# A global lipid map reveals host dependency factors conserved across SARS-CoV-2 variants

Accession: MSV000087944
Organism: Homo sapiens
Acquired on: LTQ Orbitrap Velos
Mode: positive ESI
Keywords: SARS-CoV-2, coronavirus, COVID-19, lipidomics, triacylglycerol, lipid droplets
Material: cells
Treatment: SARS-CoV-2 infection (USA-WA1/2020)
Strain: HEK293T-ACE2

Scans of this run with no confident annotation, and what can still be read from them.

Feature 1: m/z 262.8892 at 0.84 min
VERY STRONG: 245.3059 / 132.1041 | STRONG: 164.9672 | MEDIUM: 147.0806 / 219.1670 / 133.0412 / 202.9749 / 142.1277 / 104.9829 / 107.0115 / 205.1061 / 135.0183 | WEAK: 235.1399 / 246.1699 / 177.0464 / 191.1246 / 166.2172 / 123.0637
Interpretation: Reads as inorganic or metal-containing ion. This scan alone may not settle the call.

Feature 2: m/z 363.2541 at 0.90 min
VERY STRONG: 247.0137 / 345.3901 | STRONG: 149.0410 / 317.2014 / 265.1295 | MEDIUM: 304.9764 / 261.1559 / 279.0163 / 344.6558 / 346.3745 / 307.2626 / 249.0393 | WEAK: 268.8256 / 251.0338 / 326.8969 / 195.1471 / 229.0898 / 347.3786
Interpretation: The ion is C22H35O4+. This scan alone may not settle the call. Much of the strong signal is not assigned to this ion.

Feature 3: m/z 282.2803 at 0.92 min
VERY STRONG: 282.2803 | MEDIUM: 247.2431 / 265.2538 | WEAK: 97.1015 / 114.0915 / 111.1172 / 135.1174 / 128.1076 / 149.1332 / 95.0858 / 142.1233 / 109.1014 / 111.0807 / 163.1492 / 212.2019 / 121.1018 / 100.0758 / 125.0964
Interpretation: Tentatively the lipid FA 18:1 amide (C18H35NO, [M+H]+).
Annotated peaks: 282.2803 precursor; 265.2538 C18H33O+ loss of NH3; 247.2431 C18H31+ loss of H2O + NH3; 212.2019 C13H26NO+ loss of C5H10; 149.1332 C11H17+ loss of C7H19NO; 142.1233 C8H16NO+ loss of C10H20; 135.1174 C10H15+ loss of C8H21NO; 128.1076 C7H14NO+ loss of C11H22; 125.0964 C8H13O+ loss of C10H23N; 121.1018 C9H13+ loss of C9H23NO; 114.0915 C6H12NO+ loss of C12H24; 111.1172 C8H15+ loss of C10H21NO; 111.0807 C7H11O+ loss of C11H25N; 109.1014 C8H13+ loss of C10H23NO; 100.0758 C5H10NO+ loss of C13H26; 97.1015 C7H13+ loss of C11H23NO; 95.0858 C7H11+ loss of C11H25NO

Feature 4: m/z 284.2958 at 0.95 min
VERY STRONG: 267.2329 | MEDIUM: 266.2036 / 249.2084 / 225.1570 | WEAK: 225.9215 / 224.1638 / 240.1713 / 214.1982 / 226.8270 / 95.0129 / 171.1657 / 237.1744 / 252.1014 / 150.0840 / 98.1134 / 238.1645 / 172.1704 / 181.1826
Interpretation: Tentative composition C18H38NO+. Much of the strong signal is not assigned to this ion.

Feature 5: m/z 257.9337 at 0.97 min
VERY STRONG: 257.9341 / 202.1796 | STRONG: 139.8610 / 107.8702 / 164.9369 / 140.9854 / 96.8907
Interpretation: Reads as inorganic or metal-containing ion.

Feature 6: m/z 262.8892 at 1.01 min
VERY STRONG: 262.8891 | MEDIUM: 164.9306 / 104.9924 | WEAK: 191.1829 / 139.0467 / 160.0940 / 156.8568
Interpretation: Reads as inorganic or metal-containing ion. This scan alone may not settle the call.

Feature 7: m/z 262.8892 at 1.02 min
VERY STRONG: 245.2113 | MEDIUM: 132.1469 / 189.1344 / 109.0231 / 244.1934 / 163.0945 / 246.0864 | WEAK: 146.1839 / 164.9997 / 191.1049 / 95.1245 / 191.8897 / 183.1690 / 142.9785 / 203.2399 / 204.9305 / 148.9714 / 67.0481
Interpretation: Reads as inorganic or metal-containing ion. This scan alone may not settle the call.

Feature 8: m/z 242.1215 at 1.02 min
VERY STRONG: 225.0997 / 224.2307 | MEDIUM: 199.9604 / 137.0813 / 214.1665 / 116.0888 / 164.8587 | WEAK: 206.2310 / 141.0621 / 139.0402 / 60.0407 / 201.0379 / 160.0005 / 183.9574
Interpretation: Tentative composition C12H20NO2S+. Much of the strong signal is not assigned to this ion.

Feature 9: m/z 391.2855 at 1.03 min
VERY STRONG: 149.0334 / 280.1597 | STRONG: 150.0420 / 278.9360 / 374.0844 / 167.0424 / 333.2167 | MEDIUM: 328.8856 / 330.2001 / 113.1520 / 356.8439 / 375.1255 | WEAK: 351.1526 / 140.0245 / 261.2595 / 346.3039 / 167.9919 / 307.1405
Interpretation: Tentative composition C24H39O4+. This scan alone may not settle the call. Much of the strong signal is not assigned to this ion.

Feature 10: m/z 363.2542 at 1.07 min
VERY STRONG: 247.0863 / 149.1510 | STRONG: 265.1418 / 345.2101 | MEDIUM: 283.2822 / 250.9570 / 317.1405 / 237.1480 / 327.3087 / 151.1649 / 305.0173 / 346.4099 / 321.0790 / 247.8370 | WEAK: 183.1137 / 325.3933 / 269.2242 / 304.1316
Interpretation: Tentative composition C22H35O4+. This scan alone may not settle the call. Much of the strong signal is not assigned to this ion.

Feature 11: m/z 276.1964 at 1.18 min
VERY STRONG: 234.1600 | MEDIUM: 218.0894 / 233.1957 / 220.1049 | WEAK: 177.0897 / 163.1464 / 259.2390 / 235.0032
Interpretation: Tentative composition C17H26NO2+. This scan alone may not settle the call.

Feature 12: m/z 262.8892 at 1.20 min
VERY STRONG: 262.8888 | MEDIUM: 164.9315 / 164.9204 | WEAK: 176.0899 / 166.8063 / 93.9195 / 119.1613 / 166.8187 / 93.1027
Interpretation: Reads as inorganic or metal-containing ion.

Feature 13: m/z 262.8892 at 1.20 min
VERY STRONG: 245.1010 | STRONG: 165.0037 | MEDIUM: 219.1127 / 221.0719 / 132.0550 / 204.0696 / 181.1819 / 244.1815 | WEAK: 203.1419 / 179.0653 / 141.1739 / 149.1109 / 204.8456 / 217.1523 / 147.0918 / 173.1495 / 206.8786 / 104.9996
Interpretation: Reads as inorganic or metal-containing ion. This scan alone may not settle the call.

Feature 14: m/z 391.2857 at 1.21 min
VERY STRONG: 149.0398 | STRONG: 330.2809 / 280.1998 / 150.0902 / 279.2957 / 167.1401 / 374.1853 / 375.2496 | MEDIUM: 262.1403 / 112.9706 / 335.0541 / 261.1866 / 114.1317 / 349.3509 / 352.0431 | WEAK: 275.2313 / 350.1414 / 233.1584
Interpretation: Tentative composition C24H39O4+. This scan alone may not settle the call. Much of the strong signal is not assigned to this ion.

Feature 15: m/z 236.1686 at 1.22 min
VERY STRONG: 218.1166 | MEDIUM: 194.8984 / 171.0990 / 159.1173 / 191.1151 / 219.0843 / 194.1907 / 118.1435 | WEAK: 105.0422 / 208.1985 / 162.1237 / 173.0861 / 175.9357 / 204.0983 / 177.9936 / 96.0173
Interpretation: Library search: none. No confident formula.

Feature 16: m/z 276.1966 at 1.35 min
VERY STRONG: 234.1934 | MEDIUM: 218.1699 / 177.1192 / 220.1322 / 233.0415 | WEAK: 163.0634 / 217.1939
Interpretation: Tentative composition C17H26NO2+. This scan alone may not settle the call. Much of the strong signal is not assigned to this ion.

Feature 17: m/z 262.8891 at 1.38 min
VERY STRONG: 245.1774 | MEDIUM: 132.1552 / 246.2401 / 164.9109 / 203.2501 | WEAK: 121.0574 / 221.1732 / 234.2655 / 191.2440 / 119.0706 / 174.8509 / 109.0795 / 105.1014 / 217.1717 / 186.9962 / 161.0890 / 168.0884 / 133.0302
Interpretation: Reads as inorganic or metal-containing ion. This scan alone may not settle the call.

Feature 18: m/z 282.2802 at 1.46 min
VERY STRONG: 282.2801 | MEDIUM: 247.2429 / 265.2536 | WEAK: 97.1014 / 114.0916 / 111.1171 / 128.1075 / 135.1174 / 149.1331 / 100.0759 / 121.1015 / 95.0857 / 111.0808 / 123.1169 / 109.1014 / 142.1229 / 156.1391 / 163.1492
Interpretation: Tentatively the lipid FA 18:1 amide (C18H35NO, [M+H]+).
Annotated peaks: 282.2801 precursor; 265.2536 C18H33O+ loss of NH3; 247.2429 C18H31+ loss of H2O + NH3; 156.1391 C9H18NO+ loss of C9H18; 149.1331 C11H17+ loss of C7H19NO; 142.1229 C8H16NO+ loss of C10H20; 135.1174 C10H15+ loss of C8H21NO; 128.1075 C7H14NO+ loss of C11H22; 123.1169 C9H15+ loss of C9H21NO; 121.1015 C9H13+ loss of C9H23NO; 114.0916 C6H12NO+ loss of C12H24; 111.1171 C8H15+ loss of C10H21NO; 111.0808 C7H11O+ loss of C11H25N; 109.1014 C8H13+ loss of C10H23NO; 100.0759 C5H10NO+ loss of C13H26; 97.1014 C7H13+ loss of C11H23NO; 95.0857 C7H11+ loss of C11H25NO

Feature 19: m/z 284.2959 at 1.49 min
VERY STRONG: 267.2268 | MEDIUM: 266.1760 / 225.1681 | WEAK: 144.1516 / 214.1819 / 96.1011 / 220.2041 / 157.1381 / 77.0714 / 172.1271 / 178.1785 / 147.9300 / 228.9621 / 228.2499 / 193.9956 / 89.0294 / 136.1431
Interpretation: Tentative composition C18H38NO+. This scan alone may not settle the call. Much of the strong signal is not assigned to this ion.

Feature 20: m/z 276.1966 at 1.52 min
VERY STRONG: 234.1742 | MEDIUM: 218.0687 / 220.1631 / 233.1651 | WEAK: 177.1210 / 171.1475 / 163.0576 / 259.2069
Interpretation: The ion is C17H26NO2+. This scan alone may not settle the call. Much of the strong signal is not assigned to this ion.

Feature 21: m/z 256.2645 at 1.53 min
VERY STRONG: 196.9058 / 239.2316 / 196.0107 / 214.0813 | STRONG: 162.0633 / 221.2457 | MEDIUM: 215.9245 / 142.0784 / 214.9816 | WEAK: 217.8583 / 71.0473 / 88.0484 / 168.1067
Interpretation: Tentative composition C16H34NO+. This scan alone may not settle the call. Much of the strong signal is not assigned to this ion.

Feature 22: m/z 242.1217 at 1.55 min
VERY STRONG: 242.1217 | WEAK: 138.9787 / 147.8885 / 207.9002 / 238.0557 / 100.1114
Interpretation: Tentative composition C12H20NO2S+. This scan alone may not settle the call.

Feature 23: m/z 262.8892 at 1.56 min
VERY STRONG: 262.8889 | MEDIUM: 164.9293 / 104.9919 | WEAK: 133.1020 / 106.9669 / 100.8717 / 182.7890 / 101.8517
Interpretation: Reads as inorganic or metal-containing ion.

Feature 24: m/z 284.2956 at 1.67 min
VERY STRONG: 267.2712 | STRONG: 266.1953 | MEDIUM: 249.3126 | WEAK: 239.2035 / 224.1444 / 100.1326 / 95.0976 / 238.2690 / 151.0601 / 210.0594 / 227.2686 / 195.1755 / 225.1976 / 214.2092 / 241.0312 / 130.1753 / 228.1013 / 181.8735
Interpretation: Tentative composition C18H38NO+.

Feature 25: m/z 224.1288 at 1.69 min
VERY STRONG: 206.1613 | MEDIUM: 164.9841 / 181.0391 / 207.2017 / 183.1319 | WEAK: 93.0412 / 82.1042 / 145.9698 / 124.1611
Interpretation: Tentative composition C12H18NO3+. This scan alone may not settle the call. Much of the strong signal is not assigned to this ion.
